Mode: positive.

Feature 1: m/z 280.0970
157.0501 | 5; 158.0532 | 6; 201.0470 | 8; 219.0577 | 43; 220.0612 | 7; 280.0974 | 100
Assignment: Tentative composition C18H16OP+. The selected precursor is its M+1 isotope peak. tR 11.1 min.

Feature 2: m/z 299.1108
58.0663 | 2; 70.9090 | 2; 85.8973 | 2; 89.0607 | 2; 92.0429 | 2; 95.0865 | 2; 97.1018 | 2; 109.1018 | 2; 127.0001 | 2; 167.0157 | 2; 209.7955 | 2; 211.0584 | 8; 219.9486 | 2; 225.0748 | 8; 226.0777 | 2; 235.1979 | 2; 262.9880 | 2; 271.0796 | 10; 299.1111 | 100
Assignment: [M+Na]+ of C12H20O7; best candidate, uncertain: Triethyl citrate, CCOC(=O)CC(O)(CC(=O)OCC)C(=O)OCC. (p = 0.56). tR 12.0 min.
Annotated peaks: 299.1111: C12H20NaO7+ precursor; 271.0796: C10H16NaO7+ loss of C2H4; 225.0748: C9H14NaO5+ loss of C3H6O2; 211.0584: C8H12NaO5+ loss of C4H8O2; 127.0001: C3H4NaO4+ loss of C9H16O3; 109.1018: C8H13+ loss of C4H7NaO7; 97.1018: C7H13+; 95.0865: C7H11+; 89.0607: C4H9O2+
Ranked candidates for C12H20O7 [M+Na]+: 56% Triethyl citrate, CCOC(=O)CC(O)(CC(=O)OCC)C(=O)OCC; 44% other

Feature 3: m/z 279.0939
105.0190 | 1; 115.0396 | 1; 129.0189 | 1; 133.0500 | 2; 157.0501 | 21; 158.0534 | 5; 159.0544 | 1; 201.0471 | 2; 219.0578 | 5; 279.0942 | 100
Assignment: Tentative composition C18H16OP+. tR 12.4 min.

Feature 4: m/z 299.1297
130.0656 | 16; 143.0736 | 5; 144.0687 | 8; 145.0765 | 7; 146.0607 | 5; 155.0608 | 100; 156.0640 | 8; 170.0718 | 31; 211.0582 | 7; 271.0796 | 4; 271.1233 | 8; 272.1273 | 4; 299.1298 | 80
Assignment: Low-mass fragments fit 145.0765 C9H9N2+, 130.0656 C9H8N+. Candidate ion formulas, none certain: C11H19N6O2S+, score 0.18; C19H15N4+, score 0.09. tR 11.2 min.

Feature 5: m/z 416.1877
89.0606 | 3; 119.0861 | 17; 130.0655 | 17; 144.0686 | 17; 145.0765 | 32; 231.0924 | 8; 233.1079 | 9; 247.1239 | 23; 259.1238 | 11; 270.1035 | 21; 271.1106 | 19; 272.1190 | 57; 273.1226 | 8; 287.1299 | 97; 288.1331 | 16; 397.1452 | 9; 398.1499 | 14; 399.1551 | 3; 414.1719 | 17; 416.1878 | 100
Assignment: Low-mass fragments fit 145.0765 C9H9N2+, 130.0655 C9H8N+, 119.0861 C9H11+. tR 11.8 min.

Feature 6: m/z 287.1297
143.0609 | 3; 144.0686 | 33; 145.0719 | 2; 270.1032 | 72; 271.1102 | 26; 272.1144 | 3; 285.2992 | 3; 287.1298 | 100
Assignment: Tentative composition C18H15N4+. (p = 0.67). tR 11.1 min.
Annotated peaks: 287.1298: C18H15N4+ precursor; 270.1032: C18H12N3+ loss of NH3; 144.0686: C9H8N2+•
Ranked candidates for C18H14N4 [M+H]+: 11% Nc1ccc(-c2ccc(N)c3cccnc23)c2ncccc12 (in silico); 89% other

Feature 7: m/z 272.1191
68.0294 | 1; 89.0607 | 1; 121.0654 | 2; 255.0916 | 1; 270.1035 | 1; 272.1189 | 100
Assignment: Composition C18H14N3+; not identified further. A better scan would help confirm this. tR 11.1 min.

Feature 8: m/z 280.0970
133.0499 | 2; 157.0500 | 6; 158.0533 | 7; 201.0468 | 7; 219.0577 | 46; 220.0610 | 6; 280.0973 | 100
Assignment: Tentative composition C18H16OP+. The selected precursor is its M+1 isotope peak. tR 12.0 min.

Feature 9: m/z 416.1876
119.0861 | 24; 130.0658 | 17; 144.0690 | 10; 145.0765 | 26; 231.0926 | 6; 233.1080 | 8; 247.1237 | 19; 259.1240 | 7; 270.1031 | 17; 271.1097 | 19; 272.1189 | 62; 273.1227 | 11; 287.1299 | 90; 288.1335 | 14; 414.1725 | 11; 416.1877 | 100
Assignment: Low-mass fragments fit 145.0765 C9H9N2+, 130.0658 C9H8N+, 119.0861 C9H11+. tR 11.4 min.

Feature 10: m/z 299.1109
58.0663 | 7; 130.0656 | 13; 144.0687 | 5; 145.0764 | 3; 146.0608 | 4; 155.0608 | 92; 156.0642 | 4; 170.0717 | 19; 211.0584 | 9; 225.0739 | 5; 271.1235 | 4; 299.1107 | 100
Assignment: Tentative composition C12H20NaO7+. tR 11.3 min.

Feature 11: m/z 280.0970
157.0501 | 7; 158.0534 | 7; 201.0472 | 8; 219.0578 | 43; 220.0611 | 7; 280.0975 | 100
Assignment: Tentative composition C18H16OP+. The selected precursor is its M+1 isotope peak. tR 11.5 min.

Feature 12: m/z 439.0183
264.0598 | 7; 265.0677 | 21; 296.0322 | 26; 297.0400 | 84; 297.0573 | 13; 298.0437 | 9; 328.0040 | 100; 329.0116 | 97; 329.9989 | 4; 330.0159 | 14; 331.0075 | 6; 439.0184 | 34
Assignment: Candidate ion formulas, none certain: C19H11N4O5S2+, score 0.11. tR 12.1 min.

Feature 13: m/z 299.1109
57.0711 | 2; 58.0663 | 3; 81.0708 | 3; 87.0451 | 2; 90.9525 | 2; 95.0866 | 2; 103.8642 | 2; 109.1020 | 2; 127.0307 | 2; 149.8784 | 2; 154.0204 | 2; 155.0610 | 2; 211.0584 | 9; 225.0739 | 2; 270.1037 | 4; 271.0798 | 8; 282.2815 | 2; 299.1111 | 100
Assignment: [M+Na]+ of C12H20O7, probably Triethyl citrate, CCOC(=O)CC(O)(CC(=O)OCC)C(=O)OCC. Likely class: Carboxylic acids and derivatives. (p = 0.86). tR 11.7 min.
Annotated peaks: 299.1111: C12H20NaO7+ precursor; 271.0798: C10H16NaO7+ loss of C2H4; 225.0739: C9H14NaO5+ loss of C3H6O2; 211.0584: C8H12NaO5+ loss of C4H8O2; 109.1020: C8H13+ loss of C4H7NaO7; 95.0866: C7H11+; 87.0451: C4H7O2+ (*CC(=O)OCC); 81.0708: C6H9+; 57.0711: C4H9+
Ranked candidates for C12H20O7 [M+Na]+: 86% Triethyl citrate, CCOC(=O)CC(O)(CC(=O)OCC)C(=O)OCC; 14% other

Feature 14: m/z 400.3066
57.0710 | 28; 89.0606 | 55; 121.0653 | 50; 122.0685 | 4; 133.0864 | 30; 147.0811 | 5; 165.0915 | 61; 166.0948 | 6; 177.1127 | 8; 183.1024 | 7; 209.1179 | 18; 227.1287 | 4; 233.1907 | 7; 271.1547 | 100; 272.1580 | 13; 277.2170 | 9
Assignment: [M+NH4]+ of C22H38O5, probably Triton X-45(n=4), CC(C)(C)CC(C)(C)c1ccc(OCCOCCOCCOCCO)cc1. Likely class: Benzene and substituted derivatives. (p = 0.79). tR 11.1 min.
Annotated peaks: 271.1547: C14H23O5+ (*c1ccc(OCCOCCOCCOCCO)cc1); 227.1287: C12H19O4+ loss of C10H23NO; 209.1179: C12H17O3+ loss of C10H25NO2; 183.1024: C10H15O3+; 165.0915: C10H13O2+; 147.0811: C10H11O+; 121.0653: C8H9O+; 57.0710: C4H9+ (*C(C)(C)C)
Ranked candidates for C22H38O5 [M+NH4]+: 79% Triton X-45(n=4), CC(C)(C)CC(C)(C)c1ccc(OCCOCCOCCOCCO)cc1; 21% other

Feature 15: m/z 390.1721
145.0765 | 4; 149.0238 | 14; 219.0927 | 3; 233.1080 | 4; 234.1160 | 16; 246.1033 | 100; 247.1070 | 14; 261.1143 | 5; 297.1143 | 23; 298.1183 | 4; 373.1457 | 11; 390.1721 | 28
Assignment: Tentative composition C25H20N5+. (p = 0.66). tR 11.3 min.
Annotated peaks: 390.1721: C25H20N5+ precursor; 373.1457: C25H17N4+ loss of NH3; 297.1143: C19H13N4+ loss of C6H7N; 261.1143: C16H13N4+ loss of C9H7N; 246.1033: C16H12N3+ loss of C9H8N2; 234.1160: C16H14N2+•

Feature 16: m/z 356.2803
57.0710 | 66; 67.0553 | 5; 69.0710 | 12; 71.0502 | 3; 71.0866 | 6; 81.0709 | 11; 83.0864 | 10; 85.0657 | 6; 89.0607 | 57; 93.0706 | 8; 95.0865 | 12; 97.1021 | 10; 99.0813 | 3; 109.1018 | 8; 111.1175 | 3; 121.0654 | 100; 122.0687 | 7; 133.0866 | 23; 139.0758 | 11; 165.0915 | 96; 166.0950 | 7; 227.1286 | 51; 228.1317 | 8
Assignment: [M+NH4]+ of C20H34O4, probably CC(C)(C)CC(C)(C)c1ccc(OCCOCCOCCO)cc1. Likely class: Benzene and substituted derivatives. (p = 0.70). tR 11.1 min.
Annotated peaks: 227.1286: C12H19O4+ (*c1ccc(OCCOCCOCCO)cc1); 165.0915: C10H13O2+ loss of C10H25NO2; 139.0758: C8H11O2+; 121.0654: C8H9O+; 109.1018: C8H13+; 97.1021: C7H13+; 95.0865: C7H11+; 93.0706: C7H9+; 85.0657: C5H9O+; 83.0864: C6H11+; 81.0709: C6H9+; 71.0866: C5H11+ (*CC(C)(C)C); 69.0710: C5H9+; 67.0553: C5H7+; 57.0710: C4H9+ (*C(C)(C)C)
Ranked candidates for C20H34O4 [M+NH4]+: 70% CC(C)(C)CC(C)(C)c1ccc(OCCOCCOCCO)cc1; 30% other

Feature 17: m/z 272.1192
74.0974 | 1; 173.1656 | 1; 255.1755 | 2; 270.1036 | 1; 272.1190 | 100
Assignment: Tentative composition C18H14N3+. A better scan would help confirm this. tR 11.4 min.

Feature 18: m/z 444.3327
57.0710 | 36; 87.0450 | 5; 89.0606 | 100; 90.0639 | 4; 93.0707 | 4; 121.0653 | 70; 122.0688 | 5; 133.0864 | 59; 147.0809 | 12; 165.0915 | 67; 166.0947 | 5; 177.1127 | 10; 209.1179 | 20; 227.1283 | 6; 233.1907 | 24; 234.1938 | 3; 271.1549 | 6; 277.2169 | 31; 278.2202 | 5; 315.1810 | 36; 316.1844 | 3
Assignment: [M+NH4]+ of C24H42O6, probably CC(C)(C)CC(C)(C)c1ccc(OCCOCCOCCOCCOCCO)cc1. Likely class: Benzene and substituted derivatives. (p = 0.76). tR 11.0 min.
Annotated peaks: 315.1810: C16H27O6+ (*c1ccc(OCCOCCOCCOCCOCCO)cc1); 271.1549: C14H23O5+ loss of C10H23NO; 233.1907: C16H25O+ (*CCOc1ccc(C(C)(C)CC(C)(C)C)cc1); 227.1283: C12H19O4+; 209.1179: C12H17O3+; 165.0915: C10H13O2+; 147.0809: C10H11O+; 121.0653: C8H9O+; 87.0450: C4H7O2+; 57.0710: C4H9+ (*C(C)(C)C)
Ranked candidates for C24H42O6 [M+NH4]+: 76% CC(C)(C)CC(C)(C)c1ccc(OCCOCCOCCOCCOCCO)cc1; 24% other

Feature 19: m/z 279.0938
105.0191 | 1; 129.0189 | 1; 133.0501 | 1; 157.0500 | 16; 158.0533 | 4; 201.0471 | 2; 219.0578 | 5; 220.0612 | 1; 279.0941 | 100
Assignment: Tentative composition C18H16OP+. tR 11.7 min.

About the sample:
Organism: Homo sapiens
MS platform: Q Exactive
Time: 24 h
Material: cultured cells
Treatment: Butyrate
Data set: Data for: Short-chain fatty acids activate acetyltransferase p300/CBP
